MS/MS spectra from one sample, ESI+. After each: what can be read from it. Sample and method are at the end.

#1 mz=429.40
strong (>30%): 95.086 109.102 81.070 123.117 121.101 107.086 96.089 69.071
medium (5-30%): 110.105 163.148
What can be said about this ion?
Low-mass fragments fit 163.148 C12H19+, 109.102 C8H13+, 107.086 C8H11+, 95.086 C7H11+, 81.070 C6H9+, 69.071 C5H9+. No confident formula. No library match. Observed at 7.4 min.

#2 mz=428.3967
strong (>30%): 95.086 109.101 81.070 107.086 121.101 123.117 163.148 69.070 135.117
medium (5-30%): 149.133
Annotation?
Best ion formula, uncertain: C30H51O+. What was isolated is the M+1 isotope of that ion. Observed at 7.4 min.

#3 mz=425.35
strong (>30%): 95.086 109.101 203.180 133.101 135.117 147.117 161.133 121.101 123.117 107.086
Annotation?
Low-mass fragments fit 161.133 C12H17+, 109.101 C8H13+, 107.086 C8H11+, 95.086 C7H11+. No confident formula. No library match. Observed at 7.5 min.

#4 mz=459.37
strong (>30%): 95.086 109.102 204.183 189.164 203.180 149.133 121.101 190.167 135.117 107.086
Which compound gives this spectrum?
Low-mass fragments fit 149.133 C11H17+, 109.102 C8H13+, 107.086 C8H11+, 95.086 C7H11+. No confident formula. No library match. Observed at 7.6 min.

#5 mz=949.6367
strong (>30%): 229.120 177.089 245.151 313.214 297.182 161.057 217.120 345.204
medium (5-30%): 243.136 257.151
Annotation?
No confident formula. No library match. Observed at 7.6 min.

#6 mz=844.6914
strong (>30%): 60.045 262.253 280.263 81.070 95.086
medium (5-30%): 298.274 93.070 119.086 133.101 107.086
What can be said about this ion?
Low-mass fragments fit 119.086 C9H11+, 107.086 C8H11+, 95.086 C7H11+, 93.070 C7H9+, 81.070 C6H9+. No confident formula. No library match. Observed at 7.7 min.

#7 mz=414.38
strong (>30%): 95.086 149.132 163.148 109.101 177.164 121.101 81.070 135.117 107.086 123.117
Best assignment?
Low-mass fragments fit 163.148 C12H19+, 149.132 C11H17+, 109.101 C8H13+, 107.086 C8H11+, 95.086 C7H11+, 81.070 C6H9+. No confident formula. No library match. Observed at 7.8 min.

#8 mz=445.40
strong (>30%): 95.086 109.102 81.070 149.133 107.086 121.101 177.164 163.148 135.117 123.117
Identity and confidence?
Low-mass fragments fit 163.148 C12H19+, 149.133 C11H17+, 109.102 C8H13+, 107.086 C8H11+, 95.086 C7H11+, 81.070 C6H9+. No confident formula. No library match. Observed at 7.8 min.

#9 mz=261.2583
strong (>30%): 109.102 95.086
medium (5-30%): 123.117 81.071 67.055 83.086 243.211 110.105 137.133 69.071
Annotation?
Low-mass fragments fit 137.133 C10H17+, 109.102 C8H13+, 95.086 C7H11+. No confident formula. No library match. Observed at 7.8 min.

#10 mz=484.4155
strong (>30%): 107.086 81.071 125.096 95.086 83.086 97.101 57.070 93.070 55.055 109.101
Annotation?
Low-mass fragments fit 125.096 C8H13O+, 109.101 C8H13+, 107.086 C8H11+, 97.101 C7H13+, 95.086 C7H11+, 93.070 C7H9+, 83.086 C6H11+, 81.071 C6H9+, 57.070 C4H9+, 55.055 C4H7+. No confident formula. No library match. Observed at 7.9 min.

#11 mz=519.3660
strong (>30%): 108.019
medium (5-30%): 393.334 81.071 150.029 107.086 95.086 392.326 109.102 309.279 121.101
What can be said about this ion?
Low-mass fragments fit 109.102 C8H13+, 107.086 C8H11+, 95.086 C7H11+, 81.071 C6H9+. No confident formula. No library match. Observed at 7.9 min.

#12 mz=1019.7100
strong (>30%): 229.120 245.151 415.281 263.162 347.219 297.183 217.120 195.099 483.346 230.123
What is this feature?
No confident formula. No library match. Observed at 7.9 min.

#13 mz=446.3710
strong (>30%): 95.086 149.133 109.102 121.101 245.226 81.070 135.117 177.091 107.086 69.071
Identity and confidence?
The ion is C29H49O3+. What was isolated is the M+1 isotope of that ion. Observed at 7.9 min.

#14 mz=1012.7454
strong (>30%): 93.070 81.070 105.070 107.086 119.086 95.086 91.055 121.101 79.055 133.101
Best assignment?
Low-mass fragments fit 119.086 C9H11+, 107.086 C8H11+, 105.070 C8H9+, 95.086 C7H11+, 93.070 C7H9+, 91.055 C7H7+, 81.070 C6H9+, 79.055 C6H7+. No confident formula. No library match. Observed at 8.0 min.

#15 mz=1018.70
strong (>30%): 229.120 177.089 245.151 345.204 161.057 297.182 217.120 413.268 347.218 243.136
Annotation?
No confident formula. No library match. Observed at 8.1 min.

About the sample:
Sample origin: Euphorbiaceae
MS platform: Q-Exactive Plus
Preparation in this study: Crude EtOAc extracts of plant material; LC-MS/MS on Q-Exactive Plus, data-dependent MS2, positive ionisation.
Setting: New Caledonia
Method: Q-Exactive Plus, ddMS2, positive mode
Material: plant crude extract
Extract: ethyl acetate
Title: New Caledonian Euphorbiaceae part2
MassIVE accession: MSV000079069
